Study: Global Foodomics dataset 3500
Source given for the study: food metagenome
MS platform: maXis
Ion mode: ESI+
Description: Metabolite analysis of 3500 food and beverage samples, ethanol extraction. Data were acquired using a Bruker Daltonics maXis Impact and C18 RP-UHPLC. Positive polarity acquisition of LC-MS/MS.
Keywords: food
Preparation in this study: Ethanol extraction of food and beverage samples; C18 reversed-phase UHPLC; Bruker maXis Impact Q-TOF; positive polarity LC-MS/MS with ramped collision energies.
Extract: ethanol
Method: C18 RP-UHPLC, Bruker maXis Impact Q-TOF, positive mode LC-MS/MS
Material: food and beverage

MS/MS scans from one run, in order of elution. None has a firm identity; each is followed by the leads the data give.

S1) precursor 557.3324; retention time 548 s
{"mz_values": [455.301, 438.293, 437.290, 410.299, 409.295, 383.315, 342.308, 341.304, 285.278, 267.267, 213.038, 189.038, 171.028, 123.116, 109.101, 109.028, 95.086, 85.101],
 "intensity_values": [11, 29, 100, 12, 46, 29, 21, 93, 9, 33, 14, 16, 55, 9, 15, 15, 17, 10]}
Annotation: C29H49O10+; most likely C29H48O10 as [M+H]+. No structure assigned.
Chance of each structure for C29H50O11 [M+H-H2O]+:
  8% CCCCCCCCCCCCCCCCCC(=O)OCC(O)COC(=O)C(OC(C)=O)C(OC(C)=O)C(=O)O
  4% CCCCCCCCCCCCCCCCCC(=O)OCC(CO)OC(=O)C(OC(C)=O)C(OC(C)=O)C(=O)O
  88% other
Peak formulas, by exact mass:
  85.101: C6H13+
  95.086: C7H11+
  109.028: C6H5O2+
  109.101: C8H13+
  123.116: C9H15+
  171.028: C7H7O5+
  189.038: C7H9O6+
  213.038: C9H9O6+
  267.267: C18H35O+
  285.278: C18H37O2+
  341.304: C21H41O3+
  383.315: C23H43O4+
  409.295: C24H41O5+
  437.290: C25H41O6+
  455.301: C25H43O7+

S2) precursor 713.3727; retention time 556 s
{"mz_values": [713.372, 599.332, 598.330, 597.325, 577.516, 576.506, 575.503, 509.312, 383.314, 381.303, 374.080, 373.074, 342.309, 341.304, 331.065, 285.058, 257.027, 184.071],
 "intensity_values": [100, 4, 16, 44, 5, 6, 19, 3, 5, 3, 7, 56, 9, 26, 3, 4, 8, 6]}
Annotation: No confident formula. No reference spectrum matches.

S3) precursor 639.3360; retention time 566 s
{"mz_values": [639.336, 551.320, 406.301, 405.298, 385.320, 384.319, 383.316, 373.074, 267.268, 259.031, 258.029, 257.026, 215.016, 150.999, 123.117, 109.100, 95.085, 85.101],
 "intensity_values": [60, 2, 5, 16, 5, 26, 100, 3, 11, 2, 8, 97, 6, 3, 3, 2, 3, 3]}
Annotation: [M+Na]+ of C31H52O12; a weak lead is CCCCCCCCCCCCCCCCCC(=O)OCC(COC(=O)C(OC(C)=O)C(OC(C)=O)C(=O)O)OC(C)=O or something close to it. Likely class: Carboxylic acids and derivatives.
Chance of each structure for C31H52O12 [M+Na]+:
  63% CCCCCCCCCCCCCCCCCC(=O)OCC(COC(=O)C(OC(C)=O)C(OC(C)=O)C(=O)O)OC(C)=O
  3% CCCCCCCCCCCCCCCCCC(=O)OCC(COC(C)=O)OC(=O)C(OC(C)=O)C(OC(C)=O)C(=O)O (in silico)
  34% other
Peak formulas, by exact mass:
  267.268: C18H35O+
  639.336: C31H52NaO12+ (precursor)

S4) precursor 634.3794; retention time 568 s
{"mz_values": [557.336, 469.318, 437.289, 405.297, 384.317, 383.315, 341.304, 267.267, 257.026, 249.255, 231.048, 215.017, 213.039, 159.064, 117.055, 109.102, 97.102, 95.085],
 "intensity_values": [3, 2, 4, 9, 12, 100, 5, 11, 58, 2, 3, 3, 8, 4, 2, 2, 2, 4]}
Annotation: C31H56NO12+; most likely C31H52O12 as [M+NH4]+. No structure assigned.
Chance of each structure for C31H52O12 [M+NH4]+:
  45% CCCCCCCCCCCCCCCCCC(=O)OCC(COC(=O)C(OC(C)=O)C(OC(C)=O)C(=O)O)OC(C)=O
  3% CCCCCCCCCCCCCCCCCC(=O)OCC(COC(C)=O)OC(=O)C(OC(C)=O)C(OC(C)=O)C(=O)O (in silico)
  52% other
Peak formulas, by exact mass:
  213.039: C9H9O6+
  257.026: C10H9O8+
  267.267: C18H35O+
  341.304: C21H41O3+
  383.315: C23H43O4+
  405.297: C25H41O4+
  437.289: C25H41O6+

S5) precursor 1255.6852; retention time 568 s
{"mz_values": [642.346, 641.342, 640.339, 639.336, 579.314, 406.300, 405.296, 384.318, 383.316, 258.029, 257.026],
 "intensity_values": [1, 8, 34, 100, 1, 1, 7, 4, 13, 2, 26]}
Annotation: Tentative composition C62H104NaO24+. Another ion of the same compound would help confirm this. Some main peaks are unassigned, so the spectrum may be mixed.

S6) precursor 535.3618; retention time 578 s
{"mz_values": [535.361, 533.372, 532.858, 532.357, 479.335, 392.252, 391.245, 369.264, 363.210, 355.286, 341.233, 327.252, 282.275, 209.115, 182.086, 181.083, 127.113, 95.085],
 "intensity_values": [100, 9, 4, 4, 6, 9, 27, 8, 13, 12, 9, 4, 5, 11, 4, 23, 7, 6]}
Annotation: Tentative composition C29H52NaO7+.
Peak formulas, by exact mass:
  95.085: C7H11+
  341.233: C19H33O5+
  355.286: C21H39O4+
  363.210: C19H32NaO5+
  369.264: C21H37O5+
  391.245: C21H36NaO5+
  535.361: C29H52NaO7+ (precursor)

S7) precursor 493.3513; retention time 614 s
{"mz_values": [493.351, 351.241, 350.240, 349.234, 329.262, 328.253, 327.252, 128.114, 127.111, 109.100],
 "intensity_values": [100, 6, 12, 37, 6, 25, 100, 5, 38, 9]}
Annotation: Tentative composition C27H50NaO6+.
Peak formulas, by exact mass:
  127.111: C8H15O+
  349.234: C19H34NaO4+
  493.351: C27H50NaO6+ (precursor)

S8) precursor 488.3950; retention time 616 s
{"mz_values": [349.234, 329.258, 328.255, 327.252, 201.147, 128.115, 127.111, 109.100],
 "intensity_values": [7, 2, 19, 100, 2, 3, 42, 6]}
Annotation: Tentative composition C27H54NO6+.
Peak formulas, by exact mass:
  109.100: C8H13+
  127.111: C8H15O+
  327.252: C19H35O4+

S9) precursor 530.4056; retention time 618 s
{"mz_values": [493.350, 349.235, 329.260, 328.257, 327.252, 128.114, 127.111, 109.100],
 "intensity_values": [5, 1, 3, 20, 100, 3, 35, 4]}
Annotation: C29H56NO7+; most likely C29H52O7 as [M+NH4]+. No structure assigned. Likely class: Glycerolipids.
Peak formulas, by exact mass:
  109.100: C8H13+
  127.111: C8H15O+
  327.252: C19H35O4+

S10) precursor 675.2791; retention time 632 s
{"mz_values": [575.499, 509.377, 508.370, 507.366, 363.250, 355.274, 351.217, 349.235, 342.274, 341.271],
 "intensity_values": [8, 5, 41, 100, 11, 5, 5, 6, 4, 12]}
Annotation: No confident formula. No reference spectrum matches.

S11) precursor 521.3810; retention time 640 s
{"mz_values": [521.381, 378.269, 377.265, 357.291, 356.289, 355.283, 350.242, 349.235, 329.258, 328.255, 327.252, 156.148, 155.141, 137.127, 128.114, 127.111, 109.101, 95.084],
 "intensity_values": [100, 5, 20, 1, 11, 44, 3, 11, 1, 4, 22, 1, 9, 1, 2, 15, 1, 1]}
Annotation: Tentative composition C29H54NaO6+.
Peak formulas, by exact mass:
  127.111: C8H15O+
  155.141: C10H19O+
  349.235: C19H34NaO4+
  377.265: C21H38NaO4+
  521.381: C29H54NaO6+ (precursor)

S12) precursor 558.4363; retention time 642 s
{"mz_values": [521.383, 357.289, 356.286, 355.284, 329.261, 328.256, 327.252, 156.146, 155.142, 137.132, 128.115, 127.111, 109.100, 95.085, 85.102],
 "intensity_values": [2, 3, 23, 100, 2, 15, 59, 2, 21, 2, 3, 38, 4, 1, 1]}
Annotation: C31H60NO7+; most likely C31H56O7 as [M+NH4]+. No structure assigned. Likely class: Glycerolipids.
Peak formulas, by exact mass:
  109.100: C8H13+
  127.111: C8H15O+
  155.142: C10H19O+
  327.252: C19H35O4+
  355.284: C21H39O4+

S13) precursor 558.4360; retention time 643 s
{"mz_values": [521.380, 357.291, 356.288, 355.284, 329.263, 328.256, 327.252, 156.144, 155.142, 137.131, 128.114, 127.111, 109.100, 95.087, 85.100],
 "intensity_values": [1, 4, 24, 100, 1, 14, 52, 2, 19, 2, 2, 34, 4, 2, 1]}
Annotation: C31H60NO7+; most likely C31H56O7 as [M+NH4]+. No structure assigned. Likely class: Glycerolipids.
Peak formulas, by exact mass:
  127.111: C8H15O+
  155.142: C10H19O+
  327.252: C19H35O4+
  355.284: C21H39O4+

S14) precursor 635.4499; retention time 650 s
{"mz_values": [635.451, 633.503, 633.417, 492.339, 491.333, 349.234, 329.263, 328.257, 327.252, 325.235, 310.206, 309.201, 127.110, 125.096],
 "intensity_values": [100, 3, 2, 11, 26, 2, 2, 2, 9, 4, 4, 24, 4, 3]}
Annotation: Tentative composition C35H64NaO8+.
Peak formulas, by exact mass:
  125.096: C8H13O+
  127.110: C8H15O+
  491.333: C27H48NaO6+
  635.451: C35H64NaO8+ (precursor)

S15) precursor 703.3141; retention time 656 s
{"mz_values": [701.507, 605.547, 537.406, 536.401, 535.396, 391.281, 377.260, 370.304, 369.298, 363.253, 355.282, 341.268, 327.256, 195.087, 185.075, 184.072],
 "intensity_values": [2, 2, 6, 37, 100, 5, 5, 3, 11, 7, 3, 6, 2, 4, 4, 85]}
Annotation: No confident formula. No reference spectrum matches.

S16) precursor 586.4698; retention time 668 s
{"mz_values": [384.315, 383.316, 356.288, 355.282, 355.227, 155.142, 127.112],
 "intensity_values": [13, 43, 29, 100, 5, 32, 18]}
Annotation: Tentative composition C33H64NO7+.
Peak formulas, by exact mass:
  127.112: C8H15O+
  155.142: C10H19O+
  355.282: C21H39O4+
  383.316: C23H43O4+

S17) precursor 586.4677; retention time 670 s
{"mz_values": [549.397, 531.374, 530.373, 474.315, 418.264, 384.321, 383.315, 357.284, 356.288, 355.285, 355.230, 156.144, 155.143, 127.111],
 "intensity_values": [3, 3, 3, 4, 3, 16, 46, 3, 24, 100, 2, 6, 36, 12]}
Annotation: Tentative composition C33H64NO7+.
Peak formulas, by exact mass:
  127.111: C8H15O+
  155.143: C10H19O+
  355.285: C21H39O4+
  383.315: C23H43O4+

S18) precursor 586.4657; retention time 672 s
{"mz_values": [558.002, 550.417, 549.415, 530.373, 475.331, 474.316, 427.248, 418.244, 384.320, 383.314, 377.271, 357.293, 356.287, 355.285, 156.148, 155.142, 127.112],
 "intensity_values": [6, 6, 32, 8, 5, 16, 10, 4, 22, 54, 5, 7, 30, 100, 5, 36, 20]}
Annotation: Tentative composition C33H64NO7+.
Peak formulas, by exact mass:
  127.112: C8H15O+
  155.142: C10H19O+
  355.285: C21H39O4+
  383.314: C23H43O4+

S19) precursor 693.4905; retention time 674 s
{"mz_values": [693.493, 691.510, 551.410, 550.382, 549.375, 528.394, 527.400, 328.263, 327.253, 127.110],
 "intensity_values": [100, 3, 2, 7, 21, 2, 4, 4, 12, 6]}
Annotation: Tentatively CCCCCCCC(=O)OCC(COCC(COC(=O)CCCCCCC)OC(=O)CCCCCCC)OC(=O)CCCCCCC (C38H70O9, [M+Na]+).
Chance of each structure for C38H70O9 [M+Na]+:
  59% CCCCCCCC(=O)OCC(COCC(COC(=O)CCCCCCC)OC(=O)CCCCCCC)OC(=O)CCCCCCC
  6% CCCCCCCC(=O)OCC(O)CC(CCCCCC)C(=O)OC(COC(=O)CCCCCCC)COC(=O)CCCCCCC
  35% other
Peak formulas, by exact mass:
  127.110: C8H15O+
  327.253: C19H35O4+
  527.400: C32H56NaO4+
  549.375: C30H54NaO7+
  693.493: C38H70NaO9+ (precursor)

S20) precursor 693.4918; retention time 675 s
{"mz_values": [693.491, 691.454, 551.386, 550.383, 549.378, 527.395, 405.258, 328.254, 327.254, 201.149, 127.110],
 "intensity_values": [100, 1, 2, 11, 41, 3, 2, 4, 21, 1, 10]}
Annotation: Tentatively CCCCCCCC(=O)OCC(COCC(COC(=O)CCCCCCC)OC(=O)CCCCCCC)OC(=O)CCCCCCC (C38H70O9, [M+Na]+).
Chance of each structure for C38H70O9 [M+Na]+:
  61% CCCCCCCC(=O)OCC(COCC(COC(=O)CCCCCCC)OC(=O)CCCCCCC)OC(=O)CCCCCCC
  6% CCCCCCCC(=O)OCC(O)CC(CCCCCC)C(=O)OC(COC(=O)CCCCCCC)COC(=O)CCCCCCC
  33% other
Peak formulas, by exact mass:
  127.110: C8H15O+
  327.254: C19H35O4+
  405.258: C22H38NaO5+
  549.378: C30H54NaO7+
  693.491: C38H70NaO9+ (precursor)

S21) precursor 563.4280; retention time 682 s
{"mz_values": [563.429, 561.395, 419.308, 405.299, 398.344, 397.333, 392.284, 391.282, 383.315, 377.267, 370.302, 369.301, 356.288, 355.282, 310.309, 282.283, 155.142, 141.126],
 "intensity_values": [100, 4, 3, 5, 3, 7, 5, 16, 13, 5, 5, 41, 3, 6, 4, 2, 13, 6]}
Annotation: C32H60NaO6+; most likely C32H60O6 as [M+Na]+. No structure assigned.
Peak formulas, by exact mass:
  141.126: C9H17O+
  155.142: C10H19O+
  369.301: C22H41O4+
  377.267: C21H38NaO4+
  391.282: C22H40NaO4+
  397.333: C24H45O4+
  405.299: C23H42NaO4+
  419.308: C24H44NaO4+
  563.429: C32H60NaO6+ (precursor)

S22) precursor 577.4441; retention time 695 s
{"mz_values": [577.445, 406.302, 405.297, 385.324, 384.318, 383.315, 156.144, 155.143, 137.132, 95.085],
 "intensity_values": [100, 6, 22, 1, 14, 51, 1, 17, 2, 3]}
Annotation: Tentative composition C33H62NaO6+.
Peak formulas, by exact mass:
  95.085: C7H11+
  155.143: C10H19O+
  405.297: C23H42NaO4+
  577.445: C33H62NaO6+ (precursor)

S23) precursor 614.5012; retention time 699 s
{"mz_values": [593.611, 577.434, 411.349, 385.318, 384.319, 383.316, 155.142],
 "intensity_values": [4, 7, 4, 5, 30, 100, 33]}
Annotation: Tentative formulas, best first: C35H68NO7+ (score 0.15, explains 85%). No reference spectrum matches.

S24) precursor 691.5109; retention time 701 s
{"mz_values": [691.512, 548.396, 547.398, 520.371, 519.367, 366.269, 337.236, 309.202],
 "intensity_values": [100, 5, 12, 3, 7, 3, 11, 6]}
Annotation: C39H72NaO8+; most likely C39H72O8 as [M+Na]+. No structure assigned. A better scan would help confirm this.
Peak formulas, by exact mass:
  519.367: C29H52NaO6+
  547.398: C31H56NaO6+
  691.512: C39H72NaO8+ (precursor)

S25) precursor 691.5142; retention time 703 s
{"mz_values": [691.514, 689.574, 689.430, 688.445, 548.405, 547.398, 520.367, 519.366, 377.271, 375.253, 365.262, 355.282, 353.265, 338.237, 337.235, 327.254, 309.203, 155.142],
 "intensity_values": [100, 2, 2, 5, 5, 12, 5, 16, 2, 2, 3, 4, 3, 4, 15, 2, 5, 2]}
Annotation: C39H72NaO8+; most likely C39H72O8 as [M+Na]+. No structure assigned.
Chance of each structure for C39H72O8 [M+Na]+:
  11% CCCCCCCCCC(=O)OCCCCCCCC(=O)OCC(COC(=O)CCCCCCC)OC(=O)CCCCCCCCC (in silico)
  89% other
Peak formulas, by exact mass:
  155.142: C10H19O+
  327.254: C19H35O4+
  365.262: C20H38NaO4+
  375.253: C23H35O4+
  377.271: C23H37O4+
  519.366: C29H52NaO6+
  547.398: C31H56NaO6+
  691.514: C39H72NaO8+ (precursor)
